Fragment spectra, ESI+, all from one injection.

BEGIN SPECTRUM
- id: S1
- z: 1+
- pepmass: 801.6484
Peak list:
184.0721 | 100 C5H15NO4P+
END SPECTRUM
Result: Ion formula probably C45H90N2O7P+. This ion alone may not settle the call. (p = 0.51). Elutes at 777 s. Collision energy 27.

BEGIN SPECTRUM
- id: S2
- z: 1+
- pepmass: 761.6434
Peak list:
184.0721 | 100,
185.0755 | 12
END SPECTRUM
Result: Likely the lipid SM 38:1;O2 (C43H87N2O6P, [M+H]+). What was isolated is the M+2 isotope of that ion. (p = 0.87). Elutes at 777 s. Collision energy 27.

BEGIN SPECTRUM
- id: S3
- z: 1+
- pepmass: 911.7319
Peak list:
81.0695 | 1 C6H9+,
95.0849 | 1 C7H11+,
335.2162 | 1 C18H32NaO4+,
336.2201 | 1,
337.2327 | 9,
575.4991 | 1,
597.4841 | 1,
598.4871 | 1,
613.4766 | 1,
614.4818 | 1,
615.4877 | 1 C37H68NaO5+,
629.4734 | 1,
631.4862 | 6,
654.4744 | 1,
655.4860 | 7 C39H68NaO6+,
911.7235 | 100 precursor
END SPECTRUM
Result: Ion formula probably C55H100NaO8+. Elutes at 778 s. Collision energy 27.

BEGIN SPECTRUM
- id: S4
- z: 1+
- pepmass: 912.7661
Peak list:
81.0695 | 19 C6H9+,
95.0851 | 22 C7H11+,
109.1006 | 15 C8H13+,
121.1005 | 13 C9H13+,
135.1160 | 12 C10H15+,
149.1315 | 12 C11H17+,
163.1470 | 11 C12H19+,
243.2090 | 17 C18H27+,
261.2194 | 35 C18H29O+,
263.2350 | 11 C18H31O+,
317.2452 | 17 C21H33O2+,
337.2334 | 13 C20H33O4+,
337.2710 | 22 C21H37O3+,
523.4474 | 18 C36H59O2+,
541.4581 | 16 C36H61O3+,
597.4838 | 100 C39H65O4+,
599.4993 | 48 C39H67O4+,
877.7224 | 45 C57H97O6+ (loss of H2O + NH3)
END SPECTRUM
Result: Ion formula probably C57H102NO7+. Elutes at 779 s. Collision energy 27.

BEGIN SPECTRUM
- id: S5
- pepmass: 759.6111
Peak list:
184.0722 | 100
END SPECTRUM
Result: Likely the lipid PE O-38:2 (C43H84NO7P, [M+H]+). What was isolated is the M+1 isotope of that ion. (p = 0.85) The spectrum may be mixed. Elutes at 779 s. Collision energy 27.

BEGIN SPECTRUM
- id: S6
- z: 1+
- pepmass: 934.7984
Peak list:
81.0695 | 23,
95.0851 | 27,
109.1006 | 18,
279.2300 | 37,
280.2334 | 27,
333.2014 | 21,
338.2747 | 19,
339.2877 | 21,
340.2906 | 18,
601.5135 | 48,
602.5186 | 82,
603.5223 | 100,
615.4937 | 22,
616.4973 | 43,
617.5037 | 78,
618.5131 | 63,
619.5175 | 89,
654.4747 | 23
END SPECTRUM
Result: The ion is C57H106NO8+. What was isolated is the M+2 isotope of that ion. (p = 0.93). Elutes at 779 s. Collision energy 27.

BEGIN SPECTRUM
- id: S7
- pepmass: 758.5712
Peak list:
85.1008 | 6 C6H13+,
184.0721 | 100 C5H15NO4P+,
299.0597 | 8,
339.2871 | 48 C21H39O3+,
359.0261 | 4,
420.3209 | 15 C22H47NO4P+,
617.5829 | 26 C41H77O3+
END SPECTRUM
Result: Likely the lipid PC 34:2 (C42H80NO8P, [M+H]+). (p = 0.90) The spectrum may be mixed. Elutes at 780 s. Collision energy 27.

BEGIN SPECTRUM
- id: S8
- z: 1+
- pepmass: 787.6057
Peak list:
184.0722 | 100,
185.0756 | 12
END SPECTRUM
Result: Ion formula probably C44H85NO8P+. What was isolated is the M+1 isotope of that ion. (p = 0.81). Elutes at 780 s. Collision energy 27.

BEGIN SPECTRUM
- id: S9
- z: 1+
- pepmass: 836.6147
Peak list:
86.0960 | 14 C5H12N+,
146.9808 | 58 C2H5NaO4P+,
631.5619 | 24,
653.5436 | 100,
777.5355 | 36 C43H79NaO8P+ (loss of C3H9N),
836.6080 | 26 precursor
END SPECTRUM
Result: Likely the lipid PC 38:2 (C46H88NO8P, [M+Na]+). This ion alone may not settle the call. (p = 0.87). Elutes at 780 s. Collision energy 27.

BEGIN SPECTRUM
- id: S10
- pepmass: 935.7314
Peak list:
103.9676 | 3,
103.9722 | 1,
319.2223 | 1,
335.2170 | 9,
337.2328 | 2,
601.5140 | 1,
602.5172 | 2,
603.5221 | 2,
604.5264 | 1,
617.5034 | 1 C37H70NaO5+,
618.5095 | 2,
619.5175 | 1,
620.5235 | 1,
639.4921 | 4,
653.4706 | 8,
655.4865 | 10,
795.6044 | 2,
935.7244 | 100 precursor
END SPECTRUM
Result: Ion formula probably C57H100NaO8+. Elutes at 781 s. Collision energy 27.

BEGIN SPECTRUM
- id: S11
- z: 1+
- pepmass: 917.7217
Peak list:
101.9666 | 3,
101.9709 | 1,
301.2113 | 2 C18H30NaO2+,
319.2221 | 6 C18H32NaO3+,
597.4845 | 1,
598.5497 | 1,
599.4988 | 2,
621.4817 | 5,
637.4759 | 22,
722.5427 | 2,
781.6125 | 1,
917.7143 | 100 precursor
END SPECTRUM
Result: Ion formula probably C57H98NaO7+. Elutes at 781 s. Collision energy 27.

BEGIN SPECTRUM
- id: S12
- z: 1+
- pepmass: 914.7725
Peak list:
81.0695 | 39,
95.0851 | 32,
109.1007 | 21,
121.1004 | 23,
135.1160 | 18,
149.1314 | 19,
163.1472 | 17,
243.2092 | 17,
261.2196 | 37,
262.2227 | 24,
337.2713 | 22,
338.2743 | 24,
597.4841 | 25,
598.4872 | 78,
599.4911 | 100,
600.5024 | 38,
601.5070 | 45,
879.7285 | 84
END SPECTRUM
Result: Ion formula probably C57H102NO7+. What was isolated is the M+2 isotope of that ion. (p = 0.88). Elutes at 781 s. Collision energy 27.

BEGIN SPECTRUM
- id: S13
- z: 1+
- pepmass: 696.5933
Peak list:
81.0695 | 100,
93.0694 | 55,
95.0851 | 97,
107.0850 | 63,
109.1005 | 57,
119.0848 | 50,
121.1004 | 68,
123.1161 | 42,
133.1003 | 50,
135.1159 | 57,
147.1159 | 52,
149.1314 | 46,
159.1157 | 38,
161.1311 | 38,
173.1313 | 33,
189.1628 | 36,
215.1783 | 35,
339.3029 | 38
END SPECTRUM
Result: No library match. Formula candidates: C45H78NO4+ 0.55. Top candidate: [M+NH4]+ of C45H74O4. Under C45H78NO4+: main product ions: 339.3029 C25H39+, 215.1783 C16H23+, 189.1628 C14H21+, 173.1313 C13H17+, 161.1311 C12H17+, 159.1157 C12H15+, 149.1314 C11H17+, 147.1159 C11H15+, 135.1159 C10H15+, 133.1003 C10H13+, 123.1161 C9H15+, 121.1004 C9H13+, 119.0848 C9H11+, 109.1005 C8H13+, 107.0850 C8H11+, 95.0851 C7H11+, 93.0694 C7H9+, 81.0695 C6H9+. Elutes at 781 s. Collision energy 27.

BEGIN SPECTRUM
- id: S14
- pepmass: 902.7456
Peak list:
81.0695 | 7 C6H9+,
95.0851 | 9 C7H11+,
109.1007 | 6 C8H13+,
123.1161 | 4 C9H15+,
275.1986 | 16 C18H27O2+,
293.2090 | 100 C18H29O3+,
313.2719 | 5 C19H37O3+,
575.4996 | 46 C37H67O4+,
605.4736 | 31 C37H65O6+,
629.4736 | 47 C39H65O6+
END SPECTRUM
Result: Ion formula probably C55H100NO8+. Elutes at 782 s. Collision energy 27.

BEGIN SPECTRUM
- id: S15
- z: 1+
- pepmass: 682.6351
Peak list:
245.2246 | 8 C18H29+,
262.2511 | 38 C18H32N+,
263.2354 | 9 C18H31O+,
280.2615 | 43 C18H34NO+,
298.2720 | 19 C18H36NO2+,
384.3805 | 9 C24H50NO2+,
497.2697 | 4,
552.3284 | 6,
553.3315 | 9,
609.3931 | 11,
628.6006 | 4 C42H78NO2+ (loss of 3 H2O),
646.6096 | 29 C42H80NO3+ (loss of 2 H2O),
664.6196 | 100 C42H82NO4+ (loss of H2O),
665.4576 | 5
END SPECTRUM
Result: Ion C42H84NO5+, likely [M+H]+ of C42H83NO5; structure open. (p = 0.98). Elutes at 783 s. Collision energy 27.

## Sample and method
Organism or sample type: Helicoverpa armigera
Mass spectrometer: Thermo Fusion Tribrid Orbitrap
Study design: Helicoverpa armigera larvae were fed an artificial diet with or without a recombinant Capsicum annuum protease inhibitor (rCanPI-7). Whole larvae were sampled at early, mid and late response times for lipidomics to study metabolic and lipid adaptation to dietary protease inhibitor stress.
Material: whole larvae
Medium: artificial diet
Method: positive mode
Time: early response (0.5-6 h)
Treatment: artificial diet (control)
Study: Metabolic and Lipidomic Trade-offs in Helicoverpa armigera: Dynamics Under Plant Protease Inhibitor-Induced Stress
